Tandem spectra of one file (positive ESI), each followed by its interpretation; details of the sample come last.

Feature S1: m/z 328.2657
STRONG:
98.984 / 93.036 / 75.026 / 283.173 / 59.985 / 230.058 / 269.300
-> Best ion formula, uncertain: C19H38NOS+. This ion alone may not settle the call. Much of the strong signal is not assigned to this ion. The spectrum may be mixed. Eluted at 11.4 min. Collision energy 35.

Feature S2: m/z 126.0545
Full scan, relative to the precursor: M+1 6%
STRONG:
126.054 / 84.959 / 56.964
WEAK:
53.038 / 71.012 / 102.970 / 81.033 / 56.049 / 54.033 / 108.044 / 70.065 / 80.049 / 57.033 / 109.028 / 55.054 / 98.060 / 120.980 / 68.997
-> Ion C6H8NO2+, likely [M+H]+ of C6H7NO2; structure open. Eluted at 11.4 min. Collision energy 35.

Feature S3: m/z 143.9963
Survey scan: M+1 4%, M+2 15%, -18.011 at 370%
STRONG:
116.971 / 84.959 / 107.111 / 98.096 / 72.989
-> Likely inorganic or metal-containing ion. A better scan would help confirm this. Eluted at 11.4 min. Collision energy 35.

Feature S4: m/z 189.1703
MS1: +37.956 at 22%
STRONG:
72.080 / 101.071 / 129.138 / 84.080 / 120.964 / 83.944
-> [M+H]+ of C8H20N4O; best candidate, uncertain: 3-(4-aminobutylamino)propylurea, NCCCCNCCCNC(N)=O. Eluted at 11.4 min. Collision energy 35.
Ranked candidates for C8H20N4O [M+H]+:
3-(4-aminobutylamino)propylurea, NCCCCNCCCNC(N)=O 0.64
4-(3-aminopropylamino)butylurea, NCCCNCCCCNC(N)=O (in silico) 0.03
none of these 0.33
Peaks:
72.080: C4H10N+ (C4H11N3O lost)
84.080: C5H10N+ (C3H11N3O lost)
101.071: C4H9N2O+ (C4H12N2 lost)
129.138: C7H17N2+ (CH4N2O lost)

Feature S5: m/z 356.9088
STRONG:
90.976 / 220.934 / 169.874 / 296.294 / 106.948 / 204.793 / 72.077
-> Likely inorganic or metal-containing ion. Eluted at 11.4 min. Collision energy 35.

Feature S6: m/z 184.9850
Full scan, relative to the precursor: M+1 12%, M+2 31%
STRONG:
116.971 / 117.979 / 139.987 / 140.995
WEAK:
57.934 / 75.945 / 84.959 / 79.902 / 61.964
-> Likely inorganic or metal-containing ion. Eluted at 11.4 min. Collision energy 35.

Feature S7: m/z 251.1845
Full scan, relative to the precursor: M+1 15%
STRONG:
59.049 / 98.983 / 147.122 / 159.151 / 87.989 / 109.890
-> Composition C12H27O5+; not identified further. A better scan would help confirm this. Much of the strong signal is not assigned to this ion. Eluted at 11.4 min. Collision energy 35.

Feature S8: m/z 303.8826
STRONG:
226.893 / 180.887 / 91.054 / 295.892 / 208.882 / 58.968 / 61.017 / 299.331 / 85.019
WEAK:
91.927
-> Likely inorganic or metal-containing ion. The spectrum may be mixed. Eluted at 11.4 min. Collision energy 35.

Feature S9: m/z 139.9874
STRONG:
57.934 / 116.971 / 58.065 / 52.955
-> Likely inorganic or metal-containing ion. A better scan would help confirm this. Eluted at 11.4 min. Collision energy 35.

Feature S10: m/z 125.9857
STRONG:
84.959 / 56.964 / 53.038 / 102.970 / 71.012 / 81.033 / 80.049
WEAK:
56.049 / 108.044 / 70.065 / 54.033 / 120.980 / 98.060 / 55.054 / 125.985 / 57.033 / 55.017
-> Likely calcium adduct ion: CaC3H4NO2+. The spectrum may be mixed. Eluted at 11.4 min. Collision energy 35.

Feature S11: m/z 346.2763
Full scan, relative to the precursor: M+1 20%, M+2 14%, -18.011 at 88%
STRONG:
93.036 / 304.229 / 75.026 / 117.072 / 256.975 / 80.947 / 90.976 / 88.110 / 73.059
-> Best ion formula, uncertain: C19H40NO2S+. A better scan would help confirm this. Eluted at 11.4 min. Collision energy 35.
Peaks:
75.026: C3H7S+
93.036: C3H9OS+
117.072: C6H13S+
304.229: C16H34NO2S+ (C3H6 lost)

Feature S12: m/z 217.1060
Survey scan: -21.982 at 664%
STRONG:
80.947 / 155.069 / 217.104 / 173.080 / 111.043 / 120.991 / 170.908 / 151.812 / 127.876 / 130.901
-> Composition C10H17O5+; not identified further. Possibly formed in the source. Much of the strong signal is not assigned to this ion. Eluted at 11.4 min. Collision energy 35.

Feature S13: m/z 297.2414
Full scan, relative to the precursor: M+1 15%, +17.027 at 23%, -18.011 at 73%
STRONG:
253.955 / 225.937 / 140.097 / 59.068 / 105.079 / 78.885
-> Best ion formula, uncertain: C18H33O3+. A better scan would help confirm this. Much of the strong signal is not assigned to this ion. Eluted at 11.4 min. Collision energy 35.

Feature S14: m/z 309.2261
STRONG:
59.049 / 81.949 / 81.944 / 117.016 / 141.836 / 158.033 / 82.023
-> Best ion formula, uncertain: C15H33O6+. A better scan would help confirm this. Much of the strong signal is not assigned to this ion. Eluted at 11.4 min. Collision energy 35.

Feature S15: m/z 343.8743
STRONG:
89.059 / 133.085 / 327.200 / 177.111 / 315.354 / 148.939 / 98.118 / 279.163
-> Unknown. The spectrum may be mixed. Eluted at 11.4 min. Collision energy 35.

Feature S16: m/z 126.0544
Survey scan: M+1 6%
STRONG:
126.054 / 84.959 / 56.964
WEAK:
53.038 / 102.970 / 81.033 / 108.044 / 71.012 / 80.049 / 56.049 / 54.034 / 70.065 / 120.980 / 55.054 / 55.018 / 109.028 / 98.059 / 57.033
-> Ion C6H8NO2+, likely [M+H]+ of C6H7NO2; structure open. Eluted at 11.5 min. Collision energy 35.

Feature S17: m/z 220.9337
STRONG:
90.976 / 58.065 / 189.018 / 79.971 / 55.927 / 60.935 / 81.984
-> Likely inorganic or metal-containing ion. Eluted at 11.5 min. Collision energy 35.

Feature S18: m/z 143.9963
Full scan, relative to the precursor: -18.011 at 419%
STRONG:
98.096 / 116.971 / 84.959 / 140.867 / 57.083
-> Likely inorganic or metal-containing ion. A better scan would help confirm this. Eluted at 11.5 min. Collision energy 35.

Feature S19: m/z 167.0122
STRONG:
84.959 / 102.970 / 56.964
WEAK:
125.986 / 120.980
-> Likely inorganic or metal-containing ion. Eluted at 11.5 min. Collision energy 35.

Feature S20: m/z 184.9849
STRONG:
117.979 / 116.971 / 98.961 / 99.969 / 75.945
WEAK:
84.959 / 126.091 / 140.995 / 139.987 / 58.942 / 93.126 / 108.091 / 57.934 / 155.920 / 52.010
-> Likely inorganic or metal-containing ion. Eluted at 11.5 min. Collision energy 35.

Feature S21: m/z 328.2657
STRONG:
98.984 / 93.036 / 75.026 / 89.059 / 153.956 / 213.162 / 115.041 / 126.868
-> Best ion formula, uncertain: C19H38NOS+. This ion alone may not settle the call. Much of the strong signal is not assigned to this ion. The spectrum may be mixed. Eluted at 11.5 min. Collision energy 35.

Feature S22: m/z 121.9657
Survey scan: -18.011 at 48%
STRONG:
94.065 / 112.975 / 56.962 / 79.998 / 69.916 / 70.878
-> Likely inorganic or metal-containing ion. Eluted at 11.5 min. Collision energy 35.

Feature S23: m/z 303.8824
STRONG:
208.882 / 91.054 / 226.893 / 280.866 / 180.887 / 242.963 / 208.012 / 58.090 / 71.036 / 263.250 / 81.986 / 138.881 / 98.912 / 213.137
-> Likely inorganic or metal-containing ion. Eluted at 11.5 min. Collision energy 35.

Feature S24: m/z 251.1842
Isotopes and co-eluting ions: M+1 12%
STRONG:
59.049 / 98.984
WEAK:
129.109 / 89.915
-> Best ion formula, uncertain: C12H27O5+. Eluted at 11.5 min. Collision energy 35.
Ranked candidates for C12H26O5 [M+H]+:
Tetrapropylene glycol, CC(O)COC(C)COC(C)COC(C)CO 0.37
none of these 0.63
Peaks:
59.049: C3H7O+ (C9H20O4 lost)

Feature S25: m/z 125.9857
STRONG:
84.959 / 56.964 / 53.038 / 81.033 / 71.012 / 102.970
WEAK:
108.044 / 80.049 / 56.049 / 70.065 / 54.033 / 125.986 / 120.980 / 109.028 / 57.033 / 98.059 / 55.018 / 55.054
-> Likely calcium adduct ion: CaC3H4NO2+. The spectrum may be mixed. Eluted at 11.5 min. Collision energy 35.

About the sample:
Organism: Homo sapiens
Mass spectrometer: Obitrap ID-X Tribrid
Study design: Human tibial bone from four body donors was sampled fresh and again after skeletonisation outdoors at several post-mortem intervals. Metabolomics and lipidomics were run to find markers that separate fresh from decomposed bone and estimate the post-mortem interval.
Material: tibial bone
Decomposition stage: Fresh
Method: HILIC, positive ESI, metabolomics
Clinical group: deceased body donor
Time: 2-10 days (fresh, pre-placement)
Title: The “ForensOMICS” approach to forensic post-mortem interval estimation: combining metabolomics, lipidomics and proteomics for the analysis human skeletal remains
